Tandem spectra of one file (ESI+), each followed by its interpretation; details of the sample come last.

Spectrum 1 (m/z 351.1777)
strong (>30%): 351.178 [C17H28NaO6+ (precursor)] 293.137 [C14H22NaO5+ (loss of C3H6O)]
medium (5-30%): 123.042 291.157 [C15H24NaO4+ (loss of C2H4O2)] 237.110 [C11H18NaO4+] 333.152 233.114 [C12H18NaO3+] 109.102 [C8H13+] 179.068 [C8H12NaO3+] 181.084 [C8H14NaO3+] 235.094 [C11H16NaO4+] 123.081 177.089 [C9H14NaO2+] 137.058 235.132 [C12H20NaO3+] 221.115 [C11H18NaO3+]
weak (<5%): 193.083 [C9H14NaO3+] 293.171
Annotation?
Likely formula C17H28O6 ([M+Na]+, ion C17H28NaO6+). A better scan would help confirm this. tR 623 s.

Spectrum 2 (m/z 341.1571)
strong (>30%): 341.157 [C15H26NaO7+ (precursor)] 209.078 [C9H14NaO4+] 137.058
medium (5-30%): 211.095 [C9H16NaO4+] 123.042 183.063 [C7H12NaO4+] 193.084 [C9H14NaO3+] 181.084 [C8H14NaO3+] 97.066 [C6H9O+] 123.081 255.120 [C11H20NaO5+ (loss of C4H6O2)] 267.120 [C12H20NaO5+ (loss of C3H6O2)] 109.102 [C8H13+] 137.096
weak (<5%): 197.079 [C8H14NaO4+] 121.063 [C6H10NaO+] 169.086 [C9H13O3+] 95.086 [C7H11+]
What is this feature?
Likely formula C15H26O7 ([M+Na]+, ion C15H26NaO7+). tR 626 s.

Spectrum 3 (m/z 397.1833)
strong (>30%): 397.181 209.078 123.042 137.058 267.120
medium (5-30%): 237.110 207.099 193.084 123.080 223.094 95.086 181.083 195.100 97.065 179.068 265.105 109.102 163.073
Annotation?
Ranked ion formulas (unconfirmed): C18H30NaO8+, score 0.32. Fragments with one fitting formula: 109.102 C8H13+, 97.065 C6H9O+, 95.086 C7H11+. tR 627 s.

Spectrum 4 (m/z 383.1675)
strong (>30%): 123.042 137.057 253.105 [C11H18NaO5+]
medium (5-30%): 151.073 [C7H12NaO2+] 383.166 [C17H28NaO8+ (precursor)] 179.068 [C8H12NaO3+] 121.063 [C6H10NaO+] 193.083 [C9H14NaO3+] 181.084 [C8H14NaO3+] 237.109 123.081 209.078 [C9H14NaO4+] 135.078 [C7H12NaO+] 195.100 [C9H16NaO3+] 309.130 [C14H22NaO6+ (loss of C3H6O2)] 163.073 [C8H12NaO2+] 223.095 [C10H16NaO4+]
weak (<5%): 295.151 [C14H24NaO5+ (loss of C3H4O3)]
Best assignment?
Likely formula C17H28O8 ([M+Na]+, ion C17H28NaO8+). tR 623 s.

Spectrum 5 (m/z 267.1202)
strong (>30%): 267.120 [C12H20NaO5+ (precursor)] 137.057
medium (5-30%): 209.078 [C9H14NaO4+ (loss of C3H6O)] 169.047 [C6H10NaO4+ (loss of C6H10O)] 123.081 123.042 179.104 179.068 [C8H12NaO3+ (loss of C4H8O2)] 193.084 [C9H14NaO3+ (loss of C3H6O2)] 109.102 [C8H13+] 209.117 [C12H17O3+ (loss of H3NaO2)]
weak (<5%): 121.101 98.985 95.086 [C7H11+] 249.110 [C12H18NaO4+ (loss of H2O)] 137.096 113.060 [C6H9O2+] 107.086 [C8H11+]
Identity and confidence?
Tentative composition C12H20NaO5+. tR 627 s.

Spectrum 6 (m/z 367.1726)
strong (>30%): 237.110 [C11H18NaO4+] 367.173 [C17H28NaO7+ (precursor)] 137.058 123.042 326.342
medium (5-30%): 293.137 [C14H22NaO5+ (loss of C3H6O2)] 179.068 [C8H12NaO3+] 193.084 [C9H14NaO3+] 177.088 [C9H14NaO2+] 123.081 181.084 [C8H14NaO3+] 307.152 [C15H24NaO5+ (loss of C2H4O2)] 191.068 [C9H12NaO3+] 251.126 [C12H20NaO4+] 209.079 [C9H14NaO4+] 109.101 [C8H13+] 309.131 [C14H22NaO6+ (loss of C3H6O)] 163.073 [C8H12NaO2+]
Best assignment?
Likely formula C17H28O7 ([M+Na]+, ion C17H28NaO7+). tR 624 s.

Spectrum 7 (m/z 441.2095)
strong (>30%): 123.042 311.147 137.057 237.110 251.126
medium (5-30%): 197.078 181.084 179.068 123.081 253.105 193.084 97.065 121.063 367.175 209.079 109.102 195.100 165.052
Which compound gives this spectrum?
Ranked ion formulas (unconfirmed): C20H34NaO9+, score 0.33. Fragments with one fitting formula: 109.102 C8H13+, 97.065 C6H9O+. tR 624 s.

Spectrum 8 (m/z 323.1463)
strong (>30%): 323.147 [C15H24NaO6+ (precursor)]
medium (5-30%): 193.084 [C9H14NaO3+] 137.057 265.104 [C12H18NaO5+ (loss of C3H6O)] 235.131 [C12H20NaO3+ (loss of C3H4O3)] 209.079 [C9H14NaO4+] 123.042 123.081 249.109 [C12H18NaO4+ (loss of C3H6O2)]
weak (<5%): 263.125 [C13H20NaO4+ (loss of C2H4O2)] 177.088 [C9H14NaO2+] 207.136 [C11H20NaO2+] 109.102 [C8H13+] 137.096 219.100 [C11H16NaO3+] 305.173 277.143 123.118
Identity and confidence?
Likely formula C15H24O6 ([M+Na]+, ion C15H24NaO6+). tR 625 s.

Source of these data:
Acquired on: Q Exactive
Study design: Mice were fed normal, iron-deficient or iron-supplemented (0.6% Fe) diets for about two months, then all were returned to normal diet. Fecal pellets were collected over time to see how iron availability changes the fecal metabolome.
Run details: run type: blank; method: C18 reverse phase, ESI positive, Q Exactive, microflow
Dataset: 09182020 Mouse diet study microflow
Keywords: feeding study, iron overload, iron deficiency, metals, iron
